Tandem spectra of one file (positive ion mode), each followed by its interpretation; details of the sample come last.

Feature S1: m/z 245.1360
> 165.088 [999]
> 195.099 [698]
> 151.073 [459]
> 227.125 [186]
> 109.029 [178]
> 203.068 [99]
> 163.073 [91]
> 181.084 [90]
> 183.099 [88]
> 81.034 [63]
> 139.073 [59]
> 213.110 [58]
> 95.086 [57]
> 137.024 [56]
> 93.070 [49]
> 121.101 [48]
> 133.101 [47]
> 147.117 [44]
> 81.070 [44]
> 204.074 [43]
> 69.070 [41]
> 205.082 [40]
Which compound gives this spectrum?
Tentative composition C8H17N6O3+. (p = 0.70). tR 41 s.
Peak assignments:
- 163.073 C6H7N6+ (C2H10O3 lost)
- 165.088 C6H9N6+ (C2H8O3 lost)
- 181.084 C6H9N6O+ (C2H8O2 lost)
- 183.099 C6H11N6O+ (C2H6O2 lost)
- 195.099 C7H11N6O+ (CH6O2 lost)
- 213.110 C7H13N6O2+ (CH4O lost)
- 227.125 C8H15N6O2+ (H2O lost)
Chance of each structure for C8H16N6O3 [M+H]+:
- 0.30 COCNc1nc(NCO)nc(NCOC)n1
- 0.18 COCN(COC)c1nc(N)nc(NCO)n1
- 0.52 other

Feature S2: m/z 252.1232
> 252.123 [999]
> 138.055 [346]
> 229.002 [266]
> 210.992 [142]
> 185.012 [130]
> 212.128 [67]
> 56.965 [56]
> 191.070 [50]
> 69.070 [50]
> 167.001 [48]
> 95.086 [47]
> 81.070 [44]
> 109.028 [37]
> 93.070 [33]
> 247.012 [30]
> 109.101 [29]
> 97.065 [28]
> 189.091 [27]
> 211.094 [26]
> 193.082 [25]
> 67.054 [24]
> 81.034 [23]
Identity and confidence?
Tentative composition C13H18NO4+. tR 42 s.

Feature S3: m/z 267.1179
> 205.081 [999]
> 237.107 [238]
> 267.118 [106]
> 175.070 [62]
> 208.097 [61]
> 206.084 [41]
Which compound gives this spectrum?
Ion C8H16N6NaO3+, likely [M+Na]+ of C8H16N6O3; structure open. (p = 0.78). tR 42 s.
Peak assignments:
- 205.081 C6H10N6NaO+ (C2H6O2 lost)
- 237.107 C7H14N6NaO2+ (CH2O lost)
- 267.118 C8H16N6NaO3+ (precursor)
Chance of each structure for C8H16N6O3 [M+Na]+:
- 0.47 COCN(COC)c1nc(N)nc(NCO)n1
- 0.10 COCNc1nc(NCO)nc(NCOC)n1
- 0.05 COCNc1nc(N)nc(N(CO)COC)n1
- 0.38 other

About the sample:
Source: Alternaria
Mass spectrometer: Q Exactive
Preparation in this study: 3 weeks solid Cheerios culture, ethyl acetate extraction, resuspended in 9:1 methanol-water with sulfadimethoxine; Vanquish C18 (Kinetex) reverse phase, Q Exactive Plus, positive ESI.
Time: 3 weeks
Extract: ethyl acetate
Method: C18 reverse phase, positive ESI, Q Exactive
Material: fungal culture extract
Dataset: Chemical and Genetic Fungal Diversity
Repository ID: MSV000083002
